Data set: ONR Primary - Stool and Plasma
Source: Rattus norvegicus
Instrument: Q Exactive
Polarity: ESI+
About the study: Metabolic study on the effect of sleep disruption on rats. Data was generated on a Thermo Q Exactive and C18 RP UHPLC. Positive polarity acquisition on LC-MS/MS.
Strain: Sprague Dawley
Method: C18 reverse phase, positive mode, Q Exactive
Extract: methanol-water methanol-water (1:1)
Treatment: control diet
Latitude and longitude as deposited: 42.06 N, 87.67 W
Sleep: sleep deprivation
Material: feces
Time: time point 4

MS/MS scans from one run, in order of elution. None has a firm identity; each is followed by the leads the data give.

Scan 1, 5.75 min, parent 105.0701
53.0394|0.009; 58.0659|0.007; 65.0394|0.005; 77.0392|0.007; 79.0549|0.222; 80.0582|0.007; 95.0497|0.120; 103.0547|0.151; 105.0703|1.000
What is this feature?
Ion formula C8H9+; adduct and structure open.

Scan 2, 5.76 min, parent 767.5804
81.0706|0.065 (C6H9+); 95.0860|0.066 (C7H11+); 135.1169|0.083 (C10H15+); 147.1169|0.062 (C11H15+); 149.1326|0.066 (C11H17+); 161.1326|0.070 (C12H17+); 175.1483|0.064 (C13H19+); 195.1381|0.074 (C12H19O2+); 215.1797|0.102 (C16H23+); 221.1537|0.070 (C14H21O2+); 321.2576|0.063 (C24H33+); 339.2684|0.149 (C24H35O+); 357.2789|1.000 (C24H37O2+); 358.2825|0.153
What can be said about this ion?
Tentatively CC(CCC(=O)OC1CCC2(C)C(CCC3C2CC(O)C2(C)C(C(C)CCC(=O)O)CCC32)C1)C1CCC2C3CCC4CC(O)CCC4(C)C3CC(O)C12C or a related isomer (C48H78O7, [M+H]+). Class: Steroids and steroid derivatives.

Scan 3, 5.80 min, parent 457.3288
95.0860|0.043 (C7H11+); 107.0856|0.035; 109.1011|0.048 (C8H13+); 127.1125|0.046 (C8H15O+); 131.0866|0.039; 135.1166|0.036; 149.0963|0.083 (C10H13O+); 165.0900|0.040; 406.4526|0.035; 415.2823|1.000 (C24H40NaO4+ (C3H6 lost)); 416.2857|0.592; 417.2877|0.066; 433.2957|0.075; 457.3310|0.484 (C27H46NaO4+ precursor)
Best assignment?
Tentative composition C27H46NaO4+.
Structure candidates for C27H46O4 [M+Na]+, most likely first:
- CC(C)OC1CC2CC(O)CCC2(C)C2CCC3(C)C(C(C)CCC(=O)O)CCC3C12, p=0.04
- CC(C)OC(=O)CCC(C)C1CCC2C3C(O)CC4CC(O)CCC4(C)C3CCC12C, p=0.03
- CC(C)OC(=O)CCC(C)C1CCC2C3CCC4CC(O)CCC4(C)C3CC(O)C12C (in silico), p=0.03
- not listed, p=0.90

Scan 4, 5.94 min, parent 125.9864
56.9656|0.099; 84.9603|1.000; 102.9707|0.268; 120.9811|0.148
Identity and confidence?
Likely calcium adduct ion: CaC3H4NO2+.

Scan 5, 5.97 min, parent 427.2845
64.9200|0.028; 64.9954|0.025; 81.0705|0.036 (C6H9+); 100.9819|0.029; 109.1015|0.058 (C8H13+); 141.0551|0.031 (C7H9O3+); 149.0962|0.680 (C10H13O+); 161.1325|0.037 (C12H17+); 189.1275|0.030 (C13H17O+); 384.6950|0.034; 427.2845|1.000 (C27H39O4+ precursor)
Best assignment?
Tentative composition C27H39O4+.

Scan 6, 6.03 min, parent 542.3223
86.0971|0.149 (C5H12N+); 104.1075|1.000 (C5H14NO+); 120.0815|0.067 (C8H10N+); 137.0959|0.073 (C9H13O+); 142.9388|0.117; 146.9816|0.103 (C2H5NaO4P+); 449.4141|0.084; 483.2487|0.210 (C23H41NaO7P+ (C3H9N lost))
What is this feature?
Ion C26H50NNaO7P+, likely [M+Na]+ of C26H50NO7P; structure open. Class: Glycerophospholipids.

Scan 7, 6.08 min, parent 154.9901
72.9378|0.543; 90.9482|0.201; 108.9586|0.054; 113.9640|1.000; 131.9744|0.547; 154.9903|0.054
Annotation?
Reads as inorganic or metal-containing ion.

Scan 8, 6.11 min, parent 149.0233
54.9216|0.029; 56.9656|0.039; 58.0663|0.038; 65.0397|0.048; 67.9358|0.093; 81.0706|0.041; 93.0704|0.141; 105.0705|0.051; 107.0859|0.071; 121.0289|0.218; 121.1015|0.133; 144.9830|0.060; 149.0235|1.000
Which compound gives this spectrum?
Ion formula C8H5O3+; adduct and structure open.

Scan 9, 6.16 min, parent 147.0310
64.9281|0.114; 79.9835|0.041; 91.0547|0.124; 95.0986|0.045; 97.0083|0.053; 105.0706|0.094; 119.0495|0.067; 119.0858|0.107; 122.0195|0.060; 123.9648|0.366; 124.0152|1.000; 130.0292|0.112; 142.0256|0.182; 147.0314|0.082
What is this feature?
No confident match or formula.

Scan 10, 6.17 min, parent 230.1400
59.0839|0.046; 93.8882|0.061; 124.0872|0.108 (C6H10N3+); 126.8265|0.074; 129.9851|0.056; 148.0872|0.148 (C8H10N3+ (C4H6N2 lost)); 189.1144|0.060 (C10H13N4+ (C2H3N lost)); 230.1406|1.000 (C12H16N5+ precursor)
Identity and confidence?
Ion formula C12H16N5+; adduct and structure open. A better scan would help confirm this.

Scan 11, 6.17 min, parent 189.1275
93.9481|0.046; 127.9064|0.059; 133.1013|0.080 (C10H13+ (C3H4O lost)); 148.0874|0.056; 149.0230|0.078; 174.1039|0.195 (C12H14O+•); 189.1278|1.000 (C13H17O+ precursor)
What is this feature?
Tentative composition C13H17O+.

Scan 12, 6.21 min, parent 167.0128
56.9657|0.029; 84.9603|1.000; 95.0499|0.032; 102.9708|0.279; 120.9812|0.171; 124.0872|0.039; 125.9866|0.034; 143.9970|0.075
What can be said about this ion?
Reads as inorganic or metal-containing ion.

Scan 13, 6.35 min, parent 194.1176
58.0660|0.190 (C3H8N+); 107.0496|0.041 (C7H7O+ (C4H9NO lost)); 135.0442|0.599 (C8H7O2+ (C3H9N lost)); 136.0473|0.031; 148.9771|0.023; 165.8176|0.020; 167.0708|0.021; 178.9923|0.018; 194.1177|1.000 (C11H16NO2+ precursor)
What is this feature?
[M]+ of C11H16NO2; best candidate, uncertain: (4-carboxyphenyl)methyl-trimethylazanium, C[N+](C)(C)Cc1ccc(C(=O)O)cc1.
Structure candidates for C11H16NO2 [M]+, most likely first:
- (4-carboxyphenyl)methyl-trimethylazanium, C[N+](C)(C)Cc1ccc(C(=O)O)cc1, p=0.57
- (3-carboxyphenyl)methyl-trimethylazanium, C[N+](C)(C)Cc1cccc(C(=O)O)c1, p=0.06
- not listed, p=0.37

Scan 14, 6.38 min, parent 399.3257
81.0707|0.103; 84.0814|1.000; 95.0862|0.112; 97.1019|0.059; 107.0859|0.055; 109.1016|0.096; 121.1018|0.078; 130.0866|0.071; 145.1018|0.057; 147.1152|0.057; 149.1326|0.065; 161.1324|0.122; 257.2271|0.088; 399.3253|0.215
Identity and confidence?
By mass alone: 161.1324 C12H17+, 149.1326 C11H17+, 145.1018 C11H13+, 130.0866 C6H12NO2+, 121.1018 C9H13+, 109.1016 C8H13+, 107.0859 C8H11+, 97.1019 C7H13+, 95.0862 C7H11+, 84.0814 C5H10N+, 81.0707 C6H9+.

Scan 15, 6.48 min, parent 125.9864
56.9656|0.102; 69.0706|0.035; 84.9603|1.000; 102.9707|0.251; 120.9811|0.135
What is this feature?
Likely calcium adduct ion: CaC3H4NO2+.
